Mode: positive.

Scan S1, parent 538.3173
126.0249 = 32; 145.1001 = 83 "C11H13+"; 147.1158 = 35 "C11H15+"; 159.1163 = 56 "C12H15+"; 171.1165 = 25 "C13H15+"; 184.0751 = 27; 187.1470 = 36 "C14H19+"; 201.1633 = 28 "C15H21+"; 211.1450 = 28; 213.1632 = 39 "C16H21+"; 227.1804 = 39; 239.1776 = 27 "C18H23+"; 241.1927 = 38 "C18H25+"; 250.1118 = 49 "C10H20NO4S+"; 253.1990 = 46 "C16H29S+"; 379.2973 = 70 "C27H39O+ loss of C2H9NO5S"; 504.3068 = 100; 505.3214 = 30
Interpretation: Tentative composition C29H48NO6S+. Confidence 0.54. Retention time: 4.1 min.

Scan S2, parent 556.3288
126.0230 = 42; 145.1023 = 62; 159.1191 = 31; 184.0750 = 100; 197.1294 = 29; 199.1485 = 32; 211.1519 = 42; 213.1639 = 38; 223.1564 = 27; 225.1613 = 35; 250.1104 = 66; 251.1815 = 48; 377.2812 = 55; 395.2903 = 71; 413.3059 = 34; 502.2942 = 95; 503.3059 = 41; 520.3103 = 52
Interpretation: Ranked ion formulas (unconfirmed): C29H50NO7S+ (96% of fragment height). Losses from the precursor: 2 H2O to 520.3103, 3 H2O to 502.2942. Retention time: 4.2 min.

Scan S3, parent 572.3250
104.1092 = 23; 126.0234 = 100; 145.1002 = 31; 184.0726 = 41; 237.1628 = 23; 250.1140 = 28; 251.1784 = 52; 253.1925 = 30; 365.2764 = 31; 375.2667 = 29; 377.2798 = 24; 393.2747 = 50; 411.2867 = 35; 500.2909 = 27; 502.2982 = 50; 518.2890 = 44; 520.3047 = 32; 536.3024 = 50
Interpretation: Losses from the precursor: 2 H2O to 536.3024. Retention time: 4.2 min.

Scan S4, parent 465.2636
126.0229 = 100; 133.1028 = 40 "C7H17S+"; 135.1149 = 31; 145.1008 = 47 "C11H13+"; 147.1182 = 29; 149.1363 = 24; 159.1201 = 30 "C9H19S+"; 161.1350 = 36 "C9H21S+"; 173.1307 = 24 "C13H17+"; 175.1489 = 35 "C13H19+"; 177.1256 = 45 "C12H17O+"; 189.1253 = 26 "C13H17O+"; 201.1653 = 82; 208.0645 = 47; 211.1467 = 28 "C16H19+"; 215.1767 = 46; 321.2591 = 24; 339.2662 = 33 "C24H35O+ loss of C2H6O4S"
Interpretation: Likely formula C26H44O7S ([M+H-2H2O]+, ion C26H41O5S+). Likely class: Steroids and steroid derivatives. Confidence 0.84. Retention time: 4.3 min.
Structure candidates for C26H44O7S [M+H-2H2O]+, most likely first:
- CC(CCC(=O)OCCS(=O)(=O)O)C1CCC2C3C(O)CC4CC(O)CCC4(C)C3CCC12C (in silico) 0.14
- CCOC(=O)CCC(C)C1CCC2C3C(O)CC4CC(OS(=O)(=O)O)CCC4(C)C3CCC12C (in silico) 0.05
- CCC1C(O)C2C3CCC(C(C)CCC(=O)OS(=O)(=O)O)C3(C)CCC2C2(C)CCC(O)CC12 0.03
- not listed 0.78

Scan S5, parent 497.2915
126.0238 = 28; 145.0991 = 29; 157.1028 = 29 "C9H17S+"; 159.1155 = 39 "C12H15+"; 173.1354 = 28 "C10H21S+"; 185.1311 = 29 "C14H17+"; 197.1336 = 50; 211.1489 = 36 "C16H19+"; 213.1645 = 26 "C16H21+"; 225.1627 = 52 "C17H21+"; 251.1727 = 29; 253.1942 = 35 "C19H25+"; 363.3044 = 54 "C24H43S+ loss of C3H2O6"; 381.3111 = 100; 399.3241 = 83 "C27H43O2+ loss of H2O4S"; 461.2697 = 49 "C27H41O4S+ loss of 2 H2O"; 462.2760 = 27; 479.2847 = 49 "C27H43O5S+ loss of H2O"
Interpretation: Ion formula C27H45O6S+; adduct and structure open. Likely class: Steroids and steroid derivatives. Confidence 1.00. Retention time: 4.4 min.

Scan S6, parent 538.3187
126.0218 = 100 "C2H8NO3S+"; 145.1022 = 75 "C11H13+"; 147.1166 = 44 "C11H15+"; 159.1187 = 63 "C9H19S+"; 161.1351 = 47 "C9H21S+"; 171.1174 = 58 "C13H15+"; 173.1324 = 35 "C13H17+"; 197.1339 = 35; 199.1480 = 54 "C15H19+"; 213.1627 = 36 "C16H21+"; 250.1105 = 51 "C10H20NO4S+"; 253.1982 = 59 "C16H29S+"; 269.1912 = 50; 297.2181 = 35 "C21H29O+"; 377.2806 = 56 "C27H37O+ loss of C2H11NO5S"; 395.2927 = 64 "C27H39O2+ loss of C2H9NO4S"; 502.3005 = 42 "C29H44NO4S+ loss of 2 H2O"; 504.3083 = 76
Interpretation: Tentative composition C29H48NO6S+. Confidence 0.54. Retention time: 4.5 min.

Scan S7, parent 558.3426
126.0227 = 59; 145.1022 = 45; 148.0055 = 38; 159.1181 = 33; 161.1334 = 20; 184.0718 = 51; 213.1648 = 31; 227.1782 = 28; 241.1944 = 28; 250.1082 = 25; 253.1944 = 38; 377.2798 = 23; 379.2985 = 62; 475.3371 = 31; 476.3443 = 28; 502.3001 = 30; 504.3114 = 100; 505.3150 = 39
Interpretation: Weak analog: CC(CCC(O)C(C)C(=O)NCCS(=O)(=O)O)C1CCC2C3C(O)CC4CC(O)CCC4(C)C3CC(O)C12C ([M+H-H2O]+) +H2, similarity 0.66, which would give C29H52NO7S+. Ranked ion formulas (unconfirmed): C29H52NO7S+ (100% of fragment height). Losses from the precursor: 3 H2O to 504.3114. Retention time: 4.5 min.

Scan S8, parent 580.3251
104.1081 = 6 "C5H14NO+"; 121.0914 = 6; 147.9669 = 8 "CH3NNaO4S+"; 148.0041 = 100; 149.9956 = 5; 184.0704 = 20; 400.2973 = 6; 401.2890 = 6; 526.2419 = 13; 526.3060 = 27; 527.3018 = 10; 529.2852 = 9; 544.2969 = 9; 545.3048 = 7; 546.2625 = 8; 560.2676 = 6; 562.3281 = 11; 578.2844 = 6
Interpretation: Tentative composition C29H51NNaO7S+. Likely class: Steroids and steroid derivatives. Confidence 0.84. Retention time: 4.5 min.
Structure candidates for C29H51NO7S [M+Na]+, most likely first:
- CC(CCCC(C)C1CCC2C3C(O)CC4CC(O)CCC4(C)C3CC(O)C12C)C(=O)NCCS(=O)(=O)O 0.16
- not listed 0.84

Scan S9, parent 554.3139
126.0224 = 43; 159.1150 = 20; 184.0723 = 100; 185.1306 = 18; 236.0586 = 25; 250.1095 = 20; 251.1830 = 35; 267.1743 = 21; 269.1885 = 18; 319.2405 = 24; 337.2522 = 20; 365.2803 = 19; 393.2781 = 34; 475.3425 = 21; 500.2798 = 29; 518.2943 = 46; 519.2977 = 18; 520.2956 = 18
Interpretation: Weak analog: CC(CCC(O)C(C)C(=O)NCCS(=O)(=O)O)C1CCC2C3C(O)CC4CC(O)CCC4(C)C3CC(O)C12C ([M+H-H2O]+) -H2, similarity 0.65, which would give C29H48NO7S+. Losses from the precursor: 2 H2O to 518.2943, 3 H2O to 500.2798. Retention time: 4.5 min.

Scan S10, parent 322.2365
122.0610 = 2 "C7H8NO+"; 123.0668 = 1; 136.0765 = 3 "C8H10NO+ loss of C11H22O2"; 137.0834 = 1; 178.1236 = 1; 179.1330 = 6; 180.1322 = 1; 192.1398 = 2; 193.1448 = 1; 206.1567 = 1; 262.2168 = 8 "C17H28NO+ loss of C2H4O2"; 263.2188 = 1; 290.1071 = 1; 290.2109 = 54 "C18H28NO2+ loss of CH4O"; 291.2136 = 11; 292.2144 = 1; 322.2360 = 100 "C19H32NO3+ (precursor)"
Interpretation: [M+H]+ of C19H31NO3; a weak lead is methyl 12-(5-hydroxy-6-methyl-2-pyridinyl)dodecanoate, COC(=O)CCCCCCCCCCCc1ccc(O)c(C)n1 or something close to it. Confidence 0.51. Retention time: 4.5 min.
Structure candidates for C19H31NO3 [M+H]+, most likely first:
- methyl 12-(5-hydroxy-6-methyl-2-pyridinyl)dodecanoate, COC(=O)CCCCCCCCCCCc1ccc(O)c(C)n1 0.27
- not listed 0.73

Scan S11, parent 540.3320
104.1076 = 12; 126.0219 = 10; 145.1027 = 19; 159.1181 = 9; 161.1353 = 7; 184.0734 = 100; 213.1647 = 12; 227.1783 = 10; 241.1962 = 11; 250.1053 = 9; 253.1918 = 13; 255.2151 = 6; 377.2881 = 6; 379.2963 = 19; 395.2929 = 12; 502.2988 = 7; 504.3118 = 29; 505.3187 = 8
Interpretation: Losses from the precursor: 2 H2O to 504.3118. By mass alone: 104.1076 C5H14NO+. Retention time: 4.6 min.

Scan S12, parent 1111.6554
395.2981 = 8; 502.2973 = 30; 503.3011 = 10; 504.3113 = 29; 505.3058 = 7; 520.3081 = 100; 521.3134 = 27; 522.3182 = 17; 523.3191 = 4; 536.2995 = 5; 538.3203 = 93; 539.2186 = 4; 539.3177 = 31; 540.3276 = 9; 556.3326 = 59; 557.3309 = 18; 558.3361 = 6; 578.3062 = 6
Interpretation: Tentative composition C58H99N2O14S2+. Much of the strong signal is not assigned to this ion. Retention time: 4.6 min.

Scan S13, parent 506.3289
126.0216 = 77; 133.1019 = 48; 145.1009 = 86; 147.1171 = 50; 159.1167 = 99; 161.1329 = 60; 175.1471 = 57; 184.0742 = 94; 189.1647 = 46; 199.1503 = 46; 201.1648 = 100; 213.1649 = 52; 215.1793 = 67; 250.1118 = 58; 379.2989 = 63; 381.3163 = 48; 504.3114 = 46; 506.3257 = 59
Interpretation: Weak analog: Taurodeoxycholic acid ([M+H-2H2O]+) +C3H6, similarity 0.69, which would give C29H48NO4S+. Ranked ion formulas (unconfirmed): C29H48NO4S+ (96% of fragment height). By mass alone: 161.1329 C12H17+, 159.1167 C12H15+, 147.1171 C11H15+, 145.1009 C11H13+, 133.1019 C10H13+. Retention time: 4.7 min.

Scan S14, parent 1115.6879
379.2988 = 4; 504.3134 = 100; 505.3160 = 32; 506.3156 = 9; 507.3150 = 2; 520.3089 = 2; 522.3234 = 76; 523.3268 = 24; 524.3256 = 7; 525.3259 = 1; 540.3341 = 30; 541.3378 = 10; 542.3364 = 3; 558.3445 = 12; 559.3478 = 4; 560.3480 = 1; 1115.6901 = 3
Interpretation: Ion formula C58H103N2O14S2+; adduct and structure open. Much of the strong signal is not assigned to this ion. Retention time: 4.7 min.

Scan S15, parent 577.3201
126.0233 = 6; 148.0043 = 38; 213.1660 = 5 "C13H25S+"; 241.1953 = 6 "C18H25+"; 250.1101 = 7; 379.2987 = 24; 380.3011 = 6; 504.3132 = 100; 505.3163 = 37; 506.3154 = 10; 522.3242 = 20; 523.3169 = 8; 526.2958 = 67; 527.2998 = 9; 542.2652 = 6; 544.3032 = 29; 562.3207 = 28; 563.3267 = 6
Interpretation: Tentative composition C30H50NaO7S+. Another ion of the same compound would help confirm this. Confidence 0.66. Retention time: 4.8 min.

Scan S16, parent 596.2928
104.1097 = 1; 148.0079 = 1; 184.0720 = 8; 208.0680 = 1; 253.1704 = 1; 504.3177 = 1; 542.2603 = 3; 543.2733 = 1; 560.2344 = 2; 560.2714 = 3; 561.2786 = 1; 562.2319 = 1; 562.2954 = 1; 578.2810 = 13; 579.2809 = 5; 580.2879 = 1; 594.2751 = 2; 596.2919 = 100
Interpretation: Losses from the precursor: H2O to 578.2810, 2 H2O to 560.2714, 3 H2O to 542.2603. Retention time: 4.9 min.

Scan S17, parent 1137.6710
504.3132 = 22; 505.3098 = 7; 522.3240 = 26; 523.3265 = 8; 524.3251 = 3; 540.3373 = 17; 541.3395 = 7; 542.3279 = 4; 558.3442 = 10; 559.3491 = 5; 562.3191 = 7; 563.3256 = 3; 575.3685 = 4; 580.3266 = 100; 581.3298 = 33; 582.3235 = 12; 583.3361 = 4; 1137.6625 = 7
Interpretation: Tentative composition C58H102N2NaO14S2+. Much of the strong signal is not assigned to this ion. Retention time: 4.9 min.

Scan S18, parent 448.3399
145.1008 = 30 "C11H13+"; 159.1159 = 25 "C12H15+"; 169.1016 = 17 "C13H13+"; 197.1329 = 32 "C15H17+"; 199.1465 = 17 "C15H19+"; 209.1333 = 18 "C16H17+"; 213.1666 = 19; 225.1636 = 26 "C17H21+"; 251.1785 = 40; 252.1886 = 19; 253.1951 = 43; 269.1873 = 22; 377.2831 = 35 "C27H37O+ loss of H9NO3"; 394.3028 = 17; 395.2925 = 100 "C27H39O2+ loss of 2 H2O + NH3"; 396.2973 = 41; 412.3194 = 18 "C27H42NO2+ loss of 2 H2O"; 413.3053 = 44 "C27H41O3+ loss of H2O + NH3"
Interpretation: Tentative composition C27H46NO4+. Likely class: Steroids and steroid derivatives. Confidence 0.84. Retention time: 5.0 min.

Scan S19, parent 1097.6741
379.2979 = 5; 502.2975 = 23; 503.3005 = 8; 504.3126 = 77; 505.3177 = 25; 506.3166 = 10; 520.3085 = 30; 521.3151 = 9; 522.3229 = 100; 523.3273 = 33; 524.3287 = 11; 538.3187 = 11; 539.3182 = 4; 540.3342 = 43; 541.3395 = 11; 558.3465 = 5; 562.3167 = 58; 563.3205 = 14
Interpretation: Ion formula C52H104N2NaO16P2+; adduct and structure open. Another ion of the same compound would help confirm this. Much of the strong signal is not assigned to this ion. Retention time: 5.0 min.

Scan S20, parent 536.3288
104.1076 = 13 "C5H14NO+"; 126.0227 = 14; 159.1178 = 4; 161.1337 = 4 "C12H17+"; 184.0738 = 100; 185.0772 = 5; 201.1629 = 3; 211.1461 = 5; 253.1958 = 5 "C19H25+"; 271.2070 = 4; 297.2205 = 5 "C14H34O4P+"; 351.2999 = 4; 369.3137 = 4; 379.2961 = 15 "C20H44O4P+ loss of C6H7NO4"; 397.3087 = 19 "C20H46O5P+ loss of C6H5NO3"; 504.3153 = 8; 520.3299 = 4; 522.3256 = 13
Interpretation: Likely formula C26H50NO8P ([M+H]+, ion C26H51NO8P+). Likely class: Glycerophospholipids. A better scan would help confirm this. Confidence 0.84. Retention time: 5.0 min.

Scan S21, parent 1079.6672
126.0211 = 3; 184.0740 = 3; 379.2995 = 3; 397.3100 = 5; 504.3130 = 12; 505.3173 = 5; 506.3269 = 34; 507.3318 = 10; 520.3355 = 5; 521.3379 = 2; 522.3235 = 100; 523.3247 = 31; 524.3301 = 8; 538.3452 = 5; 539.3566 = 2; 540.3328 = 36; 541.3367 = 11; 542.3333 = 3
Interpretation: Tentative composition C58H99N2O12S2+. Another ion of the same compound would help confirm this. Much of the strong signal is not assigned to this ion. Retention time: 5.0 min.

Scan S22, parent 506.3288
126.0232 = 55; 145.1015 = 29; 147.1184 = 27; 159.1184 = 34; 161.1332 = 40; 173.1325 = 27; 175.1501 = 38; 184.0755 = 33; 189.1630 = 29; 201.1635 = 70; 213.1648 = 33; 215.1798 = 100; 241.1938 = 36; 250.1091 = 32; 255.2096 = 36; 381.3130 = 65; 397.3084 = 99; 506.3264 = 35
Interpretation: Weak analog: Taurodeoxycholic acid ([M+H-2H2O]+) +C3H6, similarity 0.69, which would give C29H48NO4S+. Ranked ion formulas (unconfirmed): C29H48NO4S+ (96% of fragment height). Under C29H48NO4S+: fragment formulas: 397.3084 C27H41O2+, 381.3130 C27H41O+, 255.2096 C19H27+, 241.1938 C18H25+, 215.1798 C16H23+, 201.1635 C15H21+, 189.1630 C14H21+, 175.1501 C10H23S+, 173.1325 C13H17+, 161.1332 C12H17+, 159.1184 C9H19S+, 147.1184 C8H19S+, 145.1015 C11H13+, 126.0232 C2H8NO3S+. Retention time: 5.1 min.

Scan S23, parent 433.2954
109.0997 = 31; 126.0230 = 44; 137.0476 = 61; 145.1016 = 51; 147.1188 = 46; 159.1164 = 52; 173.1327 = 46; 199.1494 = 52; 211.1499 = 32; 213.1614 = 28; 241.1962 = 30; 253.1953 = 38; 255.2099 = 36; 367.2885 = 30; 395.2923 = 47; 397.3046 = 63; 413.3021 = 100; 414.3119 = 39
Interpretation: Tentative composition C26H41O5+. Much of the strong signal is not assigned to this ion. Retention time: 5.2 min.

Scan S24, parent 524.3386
126.0227 = 56 "C2H8NO3S+"; 147.1171 = 35 "C11H15+"; 149.1329 = 28 "C11H17+"; 159.1161 = 28 "C12H15+"; 161.1325 = 41 "C12H17+"; 163.1470 = 23 "C12H19+"; 175.1480 = 38 "C13H19+"; 187.1495 = 24; 189.1642 = 33 "C14H21+"; 201.1648 = 100 "C15H21+"; 203.1796 = 24 "C15H23+"; 215.1796 = 78 "C16H23+"; 243.2128 = 26 "C15H31S+"; 250.1111 = 39 "C10H20NO4S+"; 255.2101 = 25 "C19H27+"; 381.3155 = 72; 506.3295 = 89 "C29H48NO4S+ loss of H2O"; 507.3310 = 28
Interpretation: [M+H-H2O]+ of C29H51NO6S; a weak lead is 3alpha,7alpha-dihydroxy-5beta-cholestan-26-oyl taurine, CC(CCCC(C)C1CCC2C3C(O)CC4CC(O)CCC4(C)C3CCC12C)C(=O)NCCS(=O)(=O)O or something close to it. Likely class: Steroids and steroid derivatives. Confidence 0.51. Retention time: 5.2 min.
Structure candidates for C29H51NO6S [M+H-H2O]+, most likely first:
- 3alpha,7alpha-dihydroxy-5beta-cholestan-26-oyl taurine, CC(CCCC(C)C1CCC2C3C(O)CC4CC(O)CCC4(C)C3CCC12C)C(=O)NCCS(=O)(=O)O 0.41
- not listed 0.59

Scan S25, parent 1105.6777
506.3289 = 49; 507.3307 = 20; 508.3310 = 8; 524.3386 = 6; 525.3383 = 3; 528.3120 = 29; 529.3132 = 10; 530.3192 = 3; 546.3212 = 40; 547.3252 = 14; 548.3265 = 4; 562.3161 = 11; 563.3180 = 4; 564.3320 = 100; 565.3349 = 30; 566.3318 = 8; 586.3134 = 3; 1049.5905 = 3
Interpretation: Tentative composition C58H102N2NaO12S2+. Much of the strong signal is not assigned to this ion. Retention time: 5.3 min.

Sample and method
Source given for the study: animalia
Instrument: maXis
Preparation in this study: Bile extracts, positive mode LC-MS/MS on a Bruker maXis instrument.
Method: positive mode LC-MS/MS, maXis
Material: bile
Dataset: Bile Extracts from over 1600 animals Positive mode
Keywords: Bile Acids, Animals, Bile Salts
